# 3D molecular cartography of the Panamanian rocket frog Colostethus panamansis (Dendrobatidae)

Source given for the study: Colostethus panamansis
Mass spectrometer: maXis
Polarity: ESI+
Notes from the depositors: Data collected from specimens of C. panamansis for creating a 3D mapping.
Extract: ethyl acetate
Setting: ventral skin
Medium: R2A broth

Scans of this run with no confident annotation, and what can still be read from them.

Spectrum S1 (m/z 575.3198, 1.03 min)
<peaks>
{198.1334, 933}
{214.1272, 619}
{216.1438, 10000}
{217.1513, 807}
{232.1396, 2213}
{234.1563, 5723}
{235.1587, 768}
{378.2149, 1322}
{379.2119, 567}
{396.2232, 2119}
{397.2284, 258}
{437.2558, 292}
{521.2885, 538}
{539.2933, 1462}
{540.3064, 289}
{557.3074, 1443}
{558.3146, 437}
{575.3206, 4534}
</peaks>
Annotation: Precursor loses H2O to 557.3074. No confident formula. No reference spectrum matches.

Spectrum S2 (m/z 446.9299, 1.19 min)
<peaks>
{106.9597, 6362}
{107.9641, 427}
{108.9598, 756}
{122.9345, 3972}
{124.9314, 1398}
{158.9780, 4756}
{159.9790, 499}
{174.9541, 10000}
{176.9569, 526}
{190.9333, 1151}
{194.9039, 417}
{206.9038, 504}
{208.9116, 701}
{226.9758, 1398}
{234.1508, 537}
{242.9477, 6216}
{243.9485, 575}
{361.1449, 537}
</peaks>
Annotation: Reads as inorganic or metal-containing ion. Estimated probability 0.80.

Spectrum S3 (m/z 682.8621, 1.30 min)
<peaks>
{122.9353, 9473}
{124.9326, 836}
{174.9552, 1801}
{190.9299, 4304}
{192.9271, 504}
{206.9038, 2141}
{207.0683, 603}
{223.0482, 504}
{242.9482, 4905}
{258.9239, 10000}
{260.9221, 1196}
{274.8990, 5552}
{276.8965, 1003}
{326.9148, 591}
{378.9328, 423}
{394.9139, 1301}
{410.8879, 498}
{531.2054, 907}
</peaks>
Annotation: Reads as inorganic or metal-containing ion. Estimated probability 0.80.

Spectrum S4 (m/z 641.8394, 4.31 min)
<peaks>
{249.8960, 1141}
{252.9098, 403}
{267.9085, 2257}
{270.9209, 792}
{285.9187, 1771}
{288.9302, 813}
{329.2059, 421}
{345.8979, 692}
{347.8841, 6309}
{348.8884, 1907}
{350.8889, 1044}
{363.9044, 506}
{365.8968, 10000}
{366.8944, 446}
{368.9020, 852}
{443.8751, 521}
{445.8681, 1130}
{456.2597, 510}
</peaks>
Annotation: Reads as inorganic or metal-containing ion. Estimated probability 0.80.

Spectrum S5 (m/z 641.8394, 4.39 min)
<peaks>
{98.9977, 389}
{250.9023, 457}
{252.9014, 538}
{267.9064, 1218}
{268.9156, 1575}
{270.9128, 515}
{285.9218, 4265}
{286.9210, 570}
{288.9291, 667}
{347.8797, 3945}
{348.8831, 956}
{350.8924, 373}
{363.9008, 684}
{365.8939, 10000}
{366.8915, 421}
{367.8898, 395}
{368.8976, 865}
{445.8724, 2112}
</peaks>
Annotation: Reads as inorganic or metal-containing ion. Estimated probability 0.80.

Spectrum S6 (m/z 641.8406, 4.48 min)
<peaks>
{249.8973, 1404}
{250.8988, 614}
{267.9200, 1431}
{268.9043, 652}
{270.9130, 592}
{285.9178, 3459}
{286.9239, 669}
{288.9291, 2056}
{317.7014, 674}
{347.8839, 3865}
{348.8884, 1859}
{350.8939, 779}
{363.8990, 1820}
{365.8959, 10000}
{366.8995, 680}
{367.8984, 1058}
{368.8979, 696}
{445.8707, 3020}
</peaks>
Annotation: Reads as inorganic or metal-containing ion. Estimated probability 0.80.

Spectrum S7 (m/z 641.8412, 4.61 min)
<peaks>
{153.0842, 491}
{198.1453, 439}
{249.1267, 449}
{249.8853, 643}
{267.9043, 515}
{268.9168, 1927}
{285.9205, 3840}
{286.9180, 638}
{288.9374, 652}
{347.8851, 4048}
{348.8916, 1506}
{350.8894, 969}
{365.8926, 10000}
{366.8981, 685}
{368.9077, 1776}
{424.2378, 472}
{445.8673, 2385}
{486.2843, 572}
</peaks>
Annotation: Reads as inorganic or metal-containing ion. Estimated probability 0.80.

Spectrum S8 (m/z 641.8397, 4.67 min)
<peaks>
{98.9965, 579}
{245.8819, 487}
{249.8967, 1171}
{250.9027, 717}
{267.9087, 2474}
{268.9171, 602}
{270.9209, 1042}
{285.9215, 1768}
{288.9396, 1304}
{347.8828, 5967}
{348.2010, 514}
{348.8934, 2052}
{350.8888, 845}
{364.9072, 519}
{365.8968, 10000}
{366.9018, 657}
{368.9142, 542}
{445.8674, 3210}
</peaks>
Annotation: Reads as inorganic or metal-containing ion. Estimated probability 0.80.

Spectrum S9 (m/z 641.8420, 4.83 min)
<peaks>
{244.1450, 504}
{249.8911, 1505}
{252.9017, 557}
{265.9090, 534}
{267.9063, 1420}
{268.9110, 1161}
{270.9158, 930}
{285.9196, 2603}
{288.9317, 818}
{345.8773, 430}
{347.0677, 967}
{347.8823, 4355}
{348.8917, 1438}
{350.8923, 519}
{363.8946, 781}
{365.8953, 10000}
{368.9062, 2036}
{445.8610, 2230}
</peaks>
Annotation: Reads as inorganic or metal-containing ion. Estimated probability 0.80.

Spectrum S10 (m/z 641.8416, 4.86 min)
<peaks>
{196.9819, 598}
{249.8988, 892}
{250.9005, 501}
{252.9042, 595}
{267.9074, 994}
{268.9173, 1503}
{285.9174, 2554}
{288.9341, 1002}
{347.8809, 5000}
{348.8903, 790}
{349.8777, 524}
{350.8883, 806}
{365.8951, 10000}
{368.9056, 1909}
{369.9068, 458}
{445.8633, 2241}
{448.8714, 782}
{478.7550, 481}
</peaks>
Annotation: Reads as inorganic or metal-containing ion. Estimated probability 0.80.

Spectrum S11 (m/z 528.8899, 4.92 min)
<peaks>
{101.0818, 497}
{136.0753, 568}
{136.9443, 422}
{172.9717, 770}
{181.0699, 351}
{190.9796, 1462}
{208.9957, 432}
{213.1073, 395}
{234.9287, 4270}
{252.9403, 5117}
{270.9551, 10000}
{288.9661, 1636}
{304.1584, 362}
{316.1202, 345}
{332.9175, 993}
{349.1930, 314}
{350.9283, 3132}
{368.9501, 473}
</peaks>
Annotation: Reads as inorganic or metal-containing ion. Estimated probability 0.80.

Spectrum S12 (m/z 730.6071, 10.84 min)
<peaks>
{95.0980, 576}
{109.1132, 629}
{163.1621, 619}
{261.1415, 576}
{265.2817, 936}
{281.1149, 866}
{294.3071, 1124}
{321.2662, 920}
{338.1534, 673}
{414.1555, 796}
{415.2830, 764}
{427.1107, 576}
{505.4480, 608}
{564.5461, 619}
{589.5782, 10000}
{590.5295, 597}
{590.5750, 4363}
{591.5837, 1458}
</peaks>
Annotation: Tentative formulas, best first: C42H85NO6P+, score 0.17. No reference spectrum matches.

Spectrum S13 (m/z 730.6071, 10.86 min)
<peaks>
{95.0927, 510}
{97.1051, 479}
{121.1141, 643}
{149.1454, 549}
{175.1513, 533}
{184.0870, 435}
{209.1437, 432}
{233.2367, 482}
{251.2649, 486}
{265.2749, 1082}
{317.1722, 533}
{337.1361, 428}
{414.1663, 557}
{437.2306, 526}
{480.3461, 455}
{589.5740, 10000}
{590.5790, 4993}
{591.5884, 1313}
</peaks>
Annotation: Tentative formulas, best first: C42H85NO6P+, score 0.22. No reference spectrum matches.

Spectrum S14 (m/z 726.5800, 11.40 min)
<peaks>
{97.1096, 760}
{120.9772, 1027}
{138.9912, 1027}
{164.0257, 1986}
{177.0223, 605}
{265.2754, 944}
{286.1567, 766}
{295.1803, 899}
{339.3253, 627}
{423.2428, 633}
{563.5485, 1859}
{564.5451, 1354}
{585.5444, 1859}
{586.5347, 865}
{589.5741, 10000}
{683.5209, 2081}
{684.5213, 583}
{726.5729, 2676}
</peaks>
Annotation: Tentative formulas, best first: C42H81NO6P+, score 0.31. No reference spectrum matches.

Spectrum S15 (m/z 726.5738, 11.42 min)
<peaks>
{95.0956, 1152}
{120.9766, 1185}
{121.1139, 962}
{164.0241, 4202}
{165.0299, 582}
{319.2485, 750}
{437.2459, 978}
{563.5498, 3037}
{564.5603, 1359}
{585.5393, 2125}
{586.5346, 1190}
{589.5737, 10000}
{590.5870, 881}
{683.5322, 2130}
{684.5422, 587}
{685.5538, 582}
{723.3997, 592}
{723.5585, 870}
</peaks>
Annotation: Tentative formulas, best first: C42H81NO6P+, score 0.09. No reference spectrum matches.
